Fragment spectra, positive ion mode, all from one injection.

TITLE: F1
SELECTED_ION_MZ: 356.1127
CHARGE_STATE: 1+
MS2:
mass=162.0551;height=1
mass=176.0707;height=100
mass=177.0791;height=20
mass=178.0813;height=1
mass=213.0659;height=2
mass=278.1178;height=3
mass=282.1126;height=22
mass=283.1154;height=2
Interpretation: Losses from the precursor: C2H2O3 to 282.1126. Tentative composition C19H18NO6+. tR 3.5 min.

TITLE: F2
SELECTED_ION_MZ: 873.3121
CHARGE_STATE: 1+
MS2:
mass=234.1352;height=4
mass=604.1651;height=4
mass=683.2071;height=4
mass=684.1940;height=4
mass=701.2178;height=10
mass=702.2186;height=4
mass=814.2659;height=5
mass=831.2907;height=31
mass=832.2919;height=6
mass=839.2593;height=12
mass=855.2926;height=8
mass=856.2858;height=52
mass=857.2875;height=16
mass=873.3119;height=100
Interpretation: Losses from the precursor: NH3 to 856.2858. Tentative composition C38H54N6NaO12S2+. Another ion of the same compound would help confirm this. tR 3.0 min.

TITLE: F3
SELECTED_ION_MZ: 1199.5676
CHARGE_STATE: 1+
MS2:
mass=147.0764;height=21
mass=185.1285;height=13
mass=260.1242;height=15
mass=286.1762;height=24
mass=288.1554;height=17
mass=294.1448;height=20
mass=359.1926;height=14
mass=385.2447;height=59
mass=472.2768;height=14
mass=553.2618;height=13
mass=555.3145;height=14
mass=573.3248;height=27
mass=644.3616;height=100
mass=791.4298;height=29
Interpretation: By mass alone: 147.0764 C5H11N2O3+. No formula scored well. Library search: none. tR 3.3 min.

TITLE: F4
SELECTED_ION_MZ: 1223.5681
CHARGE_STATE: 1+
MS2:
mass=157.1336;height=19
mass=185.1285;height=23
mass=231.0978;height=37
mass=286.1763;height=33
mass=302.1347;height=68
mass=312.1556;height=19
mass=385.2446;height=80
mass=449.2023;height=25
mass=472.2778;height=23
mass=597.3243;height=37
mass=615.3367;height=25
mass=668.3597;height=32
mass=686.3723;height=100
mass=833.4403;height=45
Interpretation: By mass alone: 157.1336 C8H17N2O+. No formula scored well. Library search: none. tR 3.6 min.

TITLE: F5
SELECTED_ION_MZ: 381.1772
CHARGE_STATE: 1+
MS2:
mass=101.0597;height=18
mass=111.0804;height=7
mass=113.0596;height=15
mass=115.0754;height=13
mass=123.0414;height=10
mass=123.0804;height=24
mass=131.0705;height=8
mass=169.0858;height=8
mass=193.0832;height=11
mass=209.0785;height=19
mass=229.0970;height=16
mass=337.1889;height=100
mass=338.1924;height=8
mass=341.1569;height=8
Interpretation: Losses from the precursor: CO2 to 337.1889. By mass alone: 131.0705 C6H11O3+, 115.0754 C6H11O2+, 101.0597 C5H9O2+. No formula scored well. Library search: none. tR 5.8 min.

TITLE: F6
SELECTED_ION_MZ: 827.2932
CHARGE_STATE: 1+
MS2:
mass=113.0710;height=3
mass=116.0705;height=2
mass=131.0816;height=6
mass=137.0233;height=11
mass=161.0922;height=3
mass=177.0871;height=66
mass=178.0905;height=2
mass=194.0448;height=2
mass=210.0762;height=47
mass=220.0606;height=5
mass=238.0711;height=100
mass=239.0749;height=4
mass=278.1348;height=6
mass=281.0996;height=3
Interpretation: [2M+H]+ of C17H23N3O9; a weak lead is CC(O)C(NC(=O)c1cccc(O)c1O)C(=O)NC(CCCN(O)C=O)C(=O)O or something close to it. Another ion of the same compound would help confirm this. tR 1.8 min.

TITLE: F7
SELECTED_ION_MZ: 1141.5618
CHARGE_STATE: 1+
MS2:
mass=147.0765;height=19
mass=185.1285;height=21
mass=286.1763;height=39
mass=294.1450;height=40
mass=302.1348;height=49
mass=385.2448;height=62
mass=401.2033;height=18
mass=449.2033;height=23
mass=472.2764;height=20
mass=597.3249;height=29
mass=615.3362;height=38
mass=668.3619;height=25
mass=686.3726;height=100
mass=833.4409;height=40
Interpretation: By mass alone: 147.0765 C5H11N2O3+. No formula scored well. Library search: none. tR 3.3 min.

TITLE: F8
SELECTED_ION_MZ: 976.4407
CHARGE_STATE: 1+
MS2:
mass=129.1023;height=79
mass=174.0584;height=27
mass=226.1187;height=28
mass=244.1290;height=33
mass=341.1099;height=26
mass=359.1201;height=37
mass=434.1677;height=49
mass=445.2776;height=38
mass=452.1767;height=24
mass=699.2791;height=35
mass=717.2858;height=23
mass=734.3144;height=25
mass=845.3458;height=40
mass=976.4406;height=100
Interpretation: By mass alone: 129.1023 C6H13N2O+. No formula scored well. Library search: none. tR 2.4 min.

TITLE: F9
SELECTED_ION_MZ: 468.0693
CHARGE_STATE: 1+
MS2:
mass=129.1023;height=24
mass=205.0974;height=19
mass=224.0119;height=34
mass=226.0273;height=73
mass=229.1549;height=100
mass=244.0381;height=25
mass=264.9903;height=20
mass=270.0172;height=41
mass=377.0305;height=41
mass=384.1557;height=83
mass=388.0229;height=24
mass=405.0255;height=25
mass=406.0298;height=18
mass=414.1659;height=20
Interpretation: Losses from the precursor: C8H13NO5 to 264.9903. By mass alone: 129.1023 C6H13N2O+. No formula scored well. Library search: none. tR 1.7 min.

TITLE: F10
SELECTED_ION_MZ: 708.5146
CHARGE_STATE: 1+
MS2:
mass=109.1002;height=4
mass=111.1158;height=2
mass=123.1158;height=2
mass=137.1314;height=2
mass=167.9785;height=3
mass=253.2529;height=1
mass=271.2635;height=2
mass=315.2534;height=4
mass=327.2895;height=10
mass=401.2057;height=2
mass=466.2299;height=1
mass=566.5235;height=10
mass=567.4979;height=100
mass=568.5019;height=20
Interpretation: Losses from the precursor: C2H8NO4P to 567.4979. Tentative composition C37H75NO9P+. Another ion of the same compound would help confirm this. tR 10.8 min.

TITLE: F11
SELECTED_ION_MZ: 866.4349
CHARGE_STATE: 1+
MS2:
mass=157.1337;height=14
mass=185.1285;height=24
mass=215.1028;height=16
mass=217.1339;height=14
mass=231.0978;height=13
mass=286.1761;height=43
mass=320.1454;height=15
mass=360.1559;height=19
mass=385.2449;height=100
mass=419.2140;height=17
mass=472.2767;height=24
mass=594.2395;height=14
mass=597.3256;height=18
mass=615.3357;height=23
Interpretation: By mass alone: 157.1337 C8H17N2O+. No formula scored well. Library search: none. tR 2.7 min.

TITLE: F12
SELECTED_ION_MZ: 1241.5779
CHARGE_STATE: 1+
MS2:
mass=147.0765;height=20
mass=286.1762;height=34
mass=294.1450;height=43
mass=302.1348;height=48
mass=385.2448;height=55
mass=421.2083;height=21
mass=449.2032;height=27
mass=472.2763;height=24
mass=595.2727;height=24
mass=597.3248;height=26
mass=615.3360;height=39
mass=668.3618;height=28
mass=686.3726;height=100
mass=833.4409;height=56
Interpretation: By mass alone: 147.0765 C5H11N2O3+. No formula scored well. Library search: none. tR 3.5 min.

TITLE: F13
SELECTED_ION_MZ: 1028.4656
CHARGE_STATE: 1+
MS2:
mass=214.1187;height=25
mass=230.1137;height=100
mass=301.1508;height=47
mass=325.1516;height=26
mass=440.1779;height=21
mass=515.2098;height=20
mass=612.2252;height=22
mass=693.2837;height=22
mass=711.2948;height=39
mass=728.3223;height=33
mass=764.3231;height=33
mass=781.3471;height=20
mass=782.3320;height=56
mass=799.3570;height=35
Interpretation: No formula scored well. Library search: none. tR 1.7 min.

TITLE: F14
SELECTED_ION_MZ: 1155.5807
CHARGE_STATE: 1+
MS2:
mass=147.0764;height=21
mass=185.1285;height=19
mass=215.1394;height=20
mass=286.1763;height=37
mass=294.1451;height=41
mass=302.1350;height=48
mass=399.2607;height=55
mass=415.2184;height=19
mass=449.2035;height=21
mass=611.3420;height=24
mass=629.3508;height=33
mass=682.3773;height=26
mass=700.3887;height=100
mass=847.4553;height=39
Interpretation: By mass alone: 147.0764 C5H11N2O3+. No formula scored well. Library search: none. tR 3.6 min.

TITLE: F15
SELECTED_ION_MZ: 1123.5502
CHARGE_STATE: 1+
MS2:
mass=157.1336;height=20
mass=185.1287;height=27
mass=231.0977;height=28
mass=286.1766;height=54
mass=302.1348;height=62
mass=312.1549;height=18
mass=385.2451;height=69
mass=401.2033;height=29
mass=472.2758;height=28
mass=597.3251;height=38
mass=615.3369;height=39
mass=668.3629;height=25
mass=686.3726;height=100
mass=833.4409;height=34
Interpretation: By mass alone: 157.1336 C8H17N2O+. No formula scored well. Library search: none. tR 3.5 min.

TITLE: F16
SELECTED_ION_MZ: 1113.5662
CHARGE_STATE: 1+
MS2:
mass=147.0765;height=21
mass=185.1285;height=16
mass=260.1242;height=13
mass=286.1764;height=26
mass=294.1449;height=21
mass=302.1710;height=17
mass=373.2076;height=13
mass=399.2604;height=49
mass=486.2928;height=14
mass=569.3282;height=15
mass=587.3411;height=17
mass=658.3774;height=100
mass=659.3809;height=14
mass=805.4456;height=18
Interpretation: By mass alone: 147.0765 C5H11N2O3+. No formula scored well. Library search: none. tR 3.4 min.

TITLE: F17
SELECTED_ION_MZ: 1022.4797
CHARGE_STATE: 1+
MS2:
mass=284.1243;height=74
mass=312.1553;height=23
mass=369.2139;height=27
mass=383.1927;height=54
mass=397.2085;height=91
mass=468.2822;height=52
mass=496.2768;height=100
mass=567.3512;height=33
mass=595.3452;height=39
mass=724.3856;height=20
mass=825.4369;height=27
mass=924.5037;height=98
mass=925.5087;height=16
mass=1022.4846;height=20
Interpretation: Losses from the precursor: H3PO4 to 924.5037. No formula scored well. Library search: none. tR 3.2 min.

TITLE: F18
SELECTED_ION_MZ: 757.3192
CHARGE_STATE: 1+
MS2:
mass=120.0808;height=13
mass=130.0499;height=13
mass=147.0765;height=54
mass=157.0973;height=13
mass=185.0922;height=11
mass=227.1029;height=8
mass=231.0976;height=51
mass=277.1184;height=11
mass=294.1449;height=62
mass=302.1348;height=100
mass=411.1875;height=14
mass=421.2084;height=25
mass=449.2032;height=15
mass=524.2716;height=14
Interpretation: By mass alone: 157.0973 C7H13N2O2+, 147.0765 C5H11N2O3+, 130.0499 C5H8NO3+, 120.0808 C8H10N+. No formula scored well. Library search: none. tR 2.1 min.

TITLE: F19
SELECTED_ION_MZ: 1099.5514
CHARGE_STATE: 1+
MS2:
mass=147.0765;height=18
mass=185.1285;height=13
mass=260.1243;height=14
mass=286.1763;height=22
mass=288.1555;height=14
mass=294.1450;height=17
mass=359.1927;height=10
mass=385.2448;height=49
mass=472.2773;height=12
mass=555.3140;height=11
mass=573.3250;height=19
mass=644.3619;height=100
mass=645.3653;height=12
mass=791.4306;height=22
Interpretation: By mass alone: 147.0765 C5H11N2O3+. No formula scored well. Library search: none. tR 3.1 min.

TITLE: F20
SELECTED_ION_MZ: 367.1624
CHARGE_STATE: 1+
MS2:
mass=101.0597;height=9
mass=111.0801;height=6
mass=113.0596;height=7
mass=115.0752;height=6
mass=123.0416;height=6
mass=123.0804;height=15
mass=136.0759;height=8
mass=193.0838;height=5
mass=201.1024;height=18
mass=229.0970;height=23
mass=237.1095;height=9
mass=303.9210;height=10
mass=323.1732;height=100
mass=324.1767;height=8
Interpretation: Losses from the precursor: CO2 to 323.1732. By mass alone: 136.0759 C8H10NO+, 101.0597 C5H9O2+. No formula scored well. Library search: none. tR 5.3 min.

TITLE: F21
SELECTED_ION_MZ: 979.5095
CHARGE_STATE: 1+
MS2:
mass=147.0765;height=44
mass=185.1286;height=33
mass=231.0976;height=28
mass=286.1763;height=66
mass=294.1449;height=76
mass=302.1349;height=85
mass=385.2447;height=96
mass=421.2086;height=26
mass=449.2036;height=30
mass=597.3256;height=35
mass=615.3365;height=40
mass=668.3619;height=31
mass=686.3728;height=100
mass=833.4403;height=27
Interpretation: By mass alone: 147.0765 C5H11N2O3+. No formula scored well. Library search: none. tR 3.4 min.

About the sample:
Species: Streptomyces sp.
Acquired on: Q Exactive
Preparation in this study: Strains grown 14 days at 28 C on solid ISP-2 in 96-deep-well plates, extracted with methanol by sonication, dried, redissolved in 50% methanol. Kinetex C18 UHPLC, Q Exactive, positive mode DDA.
Material: culture extract
Medium: ISP-2 agar
Method: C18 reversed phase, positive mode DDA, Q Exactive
Extract: methanol
Time: 14 days
Dataset: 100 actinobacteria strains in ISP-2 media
